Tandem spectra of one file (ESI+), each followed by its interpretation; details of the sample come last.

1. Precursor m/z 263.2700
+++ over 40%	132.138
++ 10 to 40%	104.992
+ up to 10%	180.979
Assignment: Tentative composition C14H35N2O2+. A better scan would help confirm this. Estimated probability 0.71. RT 505 s.

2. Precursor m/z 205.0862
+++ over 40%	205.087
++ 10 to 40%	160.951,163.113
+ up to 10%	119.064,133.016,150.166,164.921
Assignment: Tentative composition C12H13O3+. A better scan would help confirm this. RT 521 s.

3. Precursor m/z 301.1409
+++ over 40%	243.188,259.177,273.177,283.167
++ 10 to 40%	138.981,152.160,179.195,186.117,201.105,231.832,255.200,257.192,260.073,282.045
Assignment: Tentative composition C16H22NaO4+. A better scan would help confirm this. Some main peaks are unassigned, so the spectrum may be mixed. RT 530 s.

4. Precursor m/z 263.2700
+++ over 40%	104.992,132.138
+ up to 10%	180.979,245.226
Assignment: Tentative composition C14H35N2O2+. A better scan would help confirm this. Estimated probability 0.70. RT 544 s.

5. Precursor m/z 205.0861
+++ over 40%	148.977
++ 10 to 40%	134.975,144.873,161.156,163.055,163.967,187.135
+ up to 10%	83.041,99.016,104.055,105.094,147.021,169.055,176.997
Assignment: Tentative composition C12H13O3+. A better scan would help confirm this. Some main peaks are unassigned, so the spectrum may be mixed. RT 547 s.

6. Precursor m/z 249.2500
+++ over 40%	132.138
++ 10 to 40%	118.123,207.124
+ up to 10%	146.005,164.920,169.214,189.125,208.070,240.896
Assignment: Unknown. RT 562 s.

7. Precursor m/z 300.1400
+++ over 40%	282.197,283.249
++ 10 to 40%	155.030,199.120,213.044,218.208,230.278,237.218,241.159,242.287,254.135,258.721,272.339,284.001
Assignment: Precursor loses CH2O2 to 254.135. RT 569 s.

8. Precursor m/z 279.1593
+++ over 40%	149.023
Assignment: Likely formula C16H22O4 ([M+H]+, ion C16H23O4+). Likely class: Benzene and substituted derivatives. Estimated probability 0.80. RT 577 s.
Possible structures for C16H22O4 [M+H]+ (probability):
- 0.26 Dibutyl phthalate, CCCCOC(=O)c1ccccc1C(=O)OCCCC
- 0.06 Octyl hydrogen phthalate, CCCCCCCCOC(=O)c1ccccc1C(=O)O
- 0.06 Diisobutyl phthalate, CC(C)COC(=O)c1ccccc1C(=O)OCC(C)C
- 0.62 none of these

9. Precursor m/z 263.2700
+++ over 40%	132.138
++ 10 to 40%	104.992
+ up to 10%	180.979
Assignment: Tentative composition C14H35N2O2+. A better scan would help confirm this. Estimated probability 0.72. RT 579 s.

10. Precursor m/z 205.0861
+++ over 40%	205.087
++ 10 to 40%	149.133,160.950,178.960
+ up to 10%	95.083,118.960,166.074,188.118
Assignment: Tentative composition C12H13O3+. A better scan would help confirm this. RT 583 s.

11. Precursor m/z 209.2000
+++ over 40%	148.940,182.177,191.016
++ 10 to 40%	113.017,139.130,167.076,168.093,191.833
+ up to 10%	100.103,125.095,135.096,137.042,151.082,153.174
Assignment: Tentative composition C13H25N2+. A better scan would help confirm this. Some main peaks are unassigned, so the spectrum may be mixed. RT 585 s.

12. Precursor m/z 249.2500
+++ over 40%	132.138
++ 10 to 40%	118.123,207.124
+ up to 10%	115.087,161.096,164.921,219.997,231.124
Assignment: Not annotated. RT 587 s.

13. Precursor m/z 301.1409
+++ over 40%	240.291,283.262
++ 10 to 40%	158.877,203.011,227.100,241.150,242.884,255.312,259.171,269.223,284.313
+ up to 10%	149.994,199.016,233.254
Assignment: Tentative composition C16H22NaO4+. A better scan would help confirm this. Some main peaks are unassigned, so the spectrum may be mixed. RT 591 s.

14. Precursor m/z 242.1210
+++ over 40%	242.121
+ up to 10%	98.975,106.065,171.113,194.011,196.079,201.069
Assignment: Precursor loses C2H6O to 196.079. Tentative composition C12H20NO2S+. A better scan would help confirm this. RT 610 s.

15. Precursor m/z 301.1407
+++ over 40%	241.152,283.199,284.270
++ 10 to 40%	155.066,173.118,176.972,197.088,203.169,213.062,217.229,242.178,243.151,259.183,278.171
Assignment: Tentative composition C16H22NaO4+. This ion alone may not settle the call. Some main peaks are unassigned, so the spectrum may be mixed. RT 616 s.

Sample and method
Acquired on: LTQ Velos ETD
Run type: blank
Method: LC-MS/MS lipidomics, positive mode
Dataset: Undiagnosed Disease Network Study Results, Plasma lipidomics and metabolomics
